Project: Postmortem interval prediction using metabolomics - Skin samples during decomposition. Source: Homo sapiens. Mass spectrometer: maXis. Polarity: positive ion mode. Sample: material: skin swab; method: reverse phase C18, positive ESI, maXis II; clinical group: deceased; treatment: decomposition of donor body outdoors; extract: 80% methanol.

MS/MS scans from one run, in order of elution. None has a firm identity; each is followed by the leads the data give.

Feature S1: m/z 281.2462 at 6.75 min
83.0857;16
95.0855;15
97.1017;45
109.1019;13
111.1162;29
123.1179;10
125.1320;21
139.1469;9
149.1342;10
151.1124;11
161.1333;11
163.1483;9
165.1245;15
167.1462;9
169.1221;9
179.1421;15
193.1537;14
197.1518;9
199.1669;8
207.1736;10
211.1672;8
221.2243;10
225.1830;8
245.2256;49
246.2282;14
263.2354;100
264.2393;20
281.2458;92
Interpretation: The ion is C18H33O2+. A better scan would help confirm this.

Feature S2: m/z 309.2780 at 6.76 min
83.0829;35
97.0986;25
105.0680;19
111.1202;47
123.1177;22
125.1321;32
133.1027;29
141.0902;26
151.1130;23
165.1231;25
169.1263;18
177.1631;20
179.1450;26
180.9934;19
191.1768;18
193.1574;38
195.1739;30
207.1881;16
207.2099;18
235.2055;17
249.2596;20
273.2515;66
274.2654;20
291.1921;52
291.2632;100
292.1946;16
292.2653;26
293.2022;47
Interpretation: Assigned ions: 193.1574 C13H21O+, 125.1321 C9H17+. The ion is C20H37O2+. Much of the strong signal is not assigned to this ion.

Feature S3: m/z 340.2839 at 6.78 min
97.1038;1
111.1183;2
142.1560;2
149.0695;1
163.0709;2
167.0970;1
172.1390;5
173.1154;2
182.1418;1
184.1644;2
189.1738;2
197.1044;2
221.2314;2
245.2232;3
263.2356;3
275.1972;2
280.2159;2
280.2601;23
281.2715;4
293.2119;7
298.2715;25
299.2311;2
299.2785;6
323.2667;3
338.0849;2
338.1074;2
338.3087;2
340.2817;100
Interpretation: Fragment formulas: 298.2715 C18H36NO2+, 263.2356 C18H31O+, 111.1183 C8H15+. Ion formula probably C20H38NO3+.

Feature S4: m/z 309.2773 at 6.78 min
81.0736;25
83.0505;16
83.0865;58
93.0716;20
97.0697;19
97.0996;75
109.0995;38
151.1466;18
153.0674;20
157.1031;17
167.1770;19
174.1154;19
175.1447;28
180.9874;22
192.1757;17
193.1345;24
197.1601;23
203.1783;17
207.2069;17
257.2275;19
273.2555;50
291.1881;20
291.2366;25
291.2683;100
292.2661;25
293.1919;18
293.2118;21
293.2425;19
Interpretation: Main product ions: 291.2683 C20H35O+, 273.2555 C20H33+, 109.0995 C8H13+, 97.0996 C7H13+, 93.0716 C7H9+, 83.0865 C6H11+. The ion is C20H37O2+. Much of the strong signal is not assigned to this ion.

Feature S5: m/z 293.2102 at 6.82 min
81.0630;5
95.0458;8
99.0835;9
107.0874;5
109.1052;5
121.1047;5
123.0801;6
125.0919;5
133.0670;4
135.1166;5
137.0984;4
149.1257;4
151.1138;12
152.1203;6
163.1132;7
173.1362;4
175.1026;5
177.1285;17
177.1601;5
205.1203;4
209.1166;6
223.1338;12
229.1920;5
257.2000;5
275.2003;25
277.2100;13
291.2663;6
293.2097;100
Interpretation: Main product ions: 275.2003 C18H27O2+, 223.1338 C13H19O3+, 177.1285 C12H17O+. Ion formula probably C18H29O3+.

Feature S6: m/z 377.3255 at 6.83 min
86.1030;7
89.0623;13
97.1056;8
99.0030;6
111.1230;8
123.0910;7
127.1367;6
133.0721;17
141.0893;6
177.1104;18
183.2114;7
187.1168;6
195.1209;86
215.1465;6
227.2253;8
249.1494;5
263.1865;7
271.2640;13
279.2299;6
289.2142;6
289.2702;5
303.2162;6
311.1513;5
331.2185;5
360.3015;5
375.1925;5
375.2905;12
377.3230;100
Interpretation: Likely formula C21H44O5 ([M+H]+, ion C21H45O5+). A better scan would help confirm this.
Structure candidates for C21H44O5 [M+H]+, most likely first: 2-[2-[2-(2-tridecoxyethoxy)ethoxy]ethoxy]ethanol, CCCCCCCCCCCCCOCCOCCOCCOCCO, p=0.31; 1-[2-[2-[2-(2-pentoxyethoxy)ethoxy]ethoxy]ethoxy]octane, CCCCCCCCOCCOCCOCCOCCOCCCCC, p=0.03; something else, p=0.66

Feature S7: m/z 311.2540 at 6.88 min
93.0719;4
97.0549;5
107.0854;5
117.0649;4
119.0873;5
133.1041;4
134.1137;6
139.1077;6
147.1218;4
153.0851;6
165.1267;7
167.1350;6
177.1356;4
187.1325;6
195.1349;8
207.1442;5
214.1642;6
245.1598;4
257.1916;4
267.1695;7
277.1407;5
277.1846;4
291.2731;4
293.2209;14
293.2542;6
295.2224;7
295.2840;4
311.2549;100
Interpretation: Ion formula probably C19H35O3+. A better scan would help confirm this.

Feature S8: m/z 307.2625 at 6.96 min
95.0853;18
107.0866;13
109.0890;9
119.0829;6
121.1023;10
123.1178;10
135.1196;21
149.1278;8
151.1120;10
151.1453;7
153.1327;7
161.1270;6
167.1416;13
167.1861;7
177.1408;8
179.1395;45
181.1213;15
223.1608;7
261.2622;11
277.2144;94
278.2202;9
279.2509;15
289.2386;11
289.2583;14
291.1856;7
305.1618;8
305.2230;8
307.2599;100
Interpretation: Fragment formulas: 277.2144 C18H29O2+, 181.1213 C11H17O2+, 95.0853 C7H11+. Ion formula probably C20H35O2+.

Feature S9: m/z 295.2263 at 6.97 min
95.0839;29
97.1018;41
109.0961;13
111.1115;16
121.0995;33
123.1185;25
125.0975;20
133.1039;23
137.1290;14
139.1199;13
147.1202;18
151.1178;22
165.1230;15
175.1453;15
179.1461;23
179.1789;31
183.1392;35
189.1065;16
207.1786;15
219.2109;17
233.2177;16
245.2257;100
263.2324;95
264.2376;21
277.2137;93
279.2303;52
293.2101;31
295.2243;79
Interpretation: Assigned ions: 277.2137 C18H29O2+, 183.1392 C11H19O2+, 97.1018 C7H13+. Ion formula probably C18H31O3+.

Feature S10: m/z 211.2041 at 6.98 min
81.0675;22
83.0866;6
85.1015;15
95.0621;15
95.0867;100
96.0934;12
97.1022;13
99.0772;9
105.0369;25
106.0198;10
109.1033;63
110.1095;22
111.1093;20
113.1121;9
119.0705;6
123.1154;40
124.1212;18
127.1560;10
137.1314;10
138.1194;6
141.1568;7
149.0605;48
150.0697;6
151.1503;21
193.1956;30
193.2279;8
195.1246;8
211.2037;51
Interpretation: Peaks explained: 123.1154 C9H15+, 95.0867 C7H11+. Ion formula probably C14H27O+.

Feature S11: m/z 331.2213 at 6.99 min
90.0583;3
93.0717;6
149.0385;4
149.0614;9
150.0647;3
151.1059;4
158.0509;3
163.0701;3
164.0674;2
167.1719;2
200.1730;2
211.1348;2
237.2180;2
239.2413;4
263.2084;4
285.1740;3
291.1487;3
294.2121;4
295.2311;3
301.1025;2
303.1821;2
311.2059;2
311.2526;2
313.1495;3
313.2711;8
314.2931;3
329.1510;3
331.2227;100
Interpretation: Ion formula probably C19H32NaO3+. This ion alone may not settle the call.

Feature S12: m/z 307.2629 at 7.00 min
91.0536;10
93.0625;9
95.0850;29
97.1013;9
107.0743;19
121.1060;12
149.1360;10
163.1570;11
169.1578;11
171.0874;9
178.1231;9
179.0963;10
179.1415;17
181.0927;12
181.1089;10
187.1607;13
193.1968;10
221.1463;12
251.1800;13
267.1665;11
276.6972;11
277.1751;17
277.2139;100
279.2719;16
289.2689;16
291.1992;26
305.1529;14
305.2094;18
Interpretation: Candidate ion formulas, none certain: C20H35O2+, score 0.27. Low-mass fragments fit 97.1013 C7H13+.

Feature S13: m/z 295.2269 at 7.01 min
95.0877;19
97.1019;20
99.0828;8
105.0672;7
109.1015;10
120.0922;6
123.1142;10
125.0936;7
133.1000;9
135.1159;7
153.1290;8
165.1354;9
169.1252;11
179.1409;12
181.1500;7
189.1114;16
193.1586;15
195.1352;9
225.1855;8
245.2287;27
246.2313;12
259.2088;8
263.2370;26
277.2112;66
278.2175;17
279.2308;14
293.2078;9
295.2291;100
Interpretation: Fragment formulas: 225.1855 C14H25O2+, 193.1586 C13H21O+, 153.1290 C10H17O+, 133.1000 C10H13+, 109.1015 C8H13+, 97.1019 C7H13+. Ion formula probably C18H31O3+.

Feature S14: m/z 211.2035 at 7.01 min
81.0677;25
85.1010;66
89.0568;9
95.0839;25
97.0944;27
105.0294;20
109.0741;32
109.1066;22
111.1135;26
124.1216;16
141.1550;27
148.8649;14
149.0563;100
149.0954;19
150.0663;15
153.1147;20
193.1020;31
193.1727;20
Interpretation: The ion is C14H27O+. A better scan would help confirm this. Much of the strong signal is not assigned to this ion.

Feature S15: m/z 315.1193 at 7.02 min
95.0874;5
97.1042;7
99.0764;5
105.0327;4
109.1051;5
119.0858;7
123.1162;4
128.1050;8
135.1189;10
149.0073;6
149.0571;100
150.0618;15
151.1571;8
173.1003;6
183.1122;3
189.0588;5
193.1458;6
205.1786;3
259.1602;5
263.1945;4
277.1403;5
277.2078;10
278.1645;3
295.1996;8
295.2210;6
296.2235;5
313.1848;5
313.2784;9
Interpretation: Ion formula probably C18H19O5+. A better scan would help confirm this. Much of the strong signal is not assigned to this ion.

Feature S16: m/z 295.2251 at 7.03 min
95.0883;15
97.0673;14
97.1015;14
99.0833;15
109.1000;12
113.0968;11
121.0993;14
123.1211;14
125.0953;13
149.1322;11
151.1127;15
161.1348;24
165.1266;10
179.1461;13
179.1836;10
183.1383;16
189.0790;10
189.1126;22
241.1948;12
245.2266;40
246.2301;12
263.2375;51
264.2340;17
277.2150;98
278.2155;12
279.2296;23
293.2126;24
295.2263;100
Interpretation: The ion is C18H31O3+.

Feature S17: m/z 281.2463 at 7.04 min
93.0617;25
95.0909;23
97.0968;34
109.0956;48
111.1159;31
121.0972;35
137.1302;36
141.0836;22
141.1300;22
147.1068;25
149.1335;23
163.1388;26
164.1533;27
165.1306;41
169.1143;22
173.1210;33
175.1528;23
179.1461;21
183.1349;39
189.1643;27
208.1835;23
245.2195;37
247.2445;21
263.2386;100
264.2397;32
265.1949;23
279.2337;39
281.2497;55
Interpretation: Fragments: 263.2386 C18H31O+, 111.1159 C8H15+. Ion formula probably C18H33O2+. Much of the strong signal is not assigned to this ion.

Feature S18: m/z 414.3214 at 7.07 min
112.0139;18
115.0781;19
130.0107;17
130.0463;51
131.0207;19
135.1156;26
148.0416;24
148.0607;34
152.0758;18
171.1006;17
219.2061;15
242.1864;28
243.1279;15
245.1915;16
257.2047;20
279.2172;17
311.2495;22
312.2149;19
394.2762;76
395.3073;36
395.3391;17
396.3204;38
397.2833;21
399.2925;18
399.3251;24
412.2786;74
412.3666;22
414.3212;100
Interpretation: Ion formula probably C23H44NO5+. A better scan would help confirm this.

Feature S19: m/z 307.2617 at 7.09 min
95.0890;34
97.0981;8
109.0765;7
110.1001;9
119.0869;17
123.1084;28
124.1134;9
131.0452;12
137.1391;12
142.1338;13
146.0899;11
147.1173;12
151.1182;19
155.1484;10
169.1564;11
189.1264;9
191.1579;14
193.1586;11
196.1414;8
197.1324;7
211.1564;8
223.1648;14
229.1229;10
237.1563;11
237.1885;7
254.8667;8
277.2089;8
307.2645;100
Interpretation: Fragments: 147.1173 C11H15+, 119.0869 C9H11+. Ion formula probably C20H35O2+.
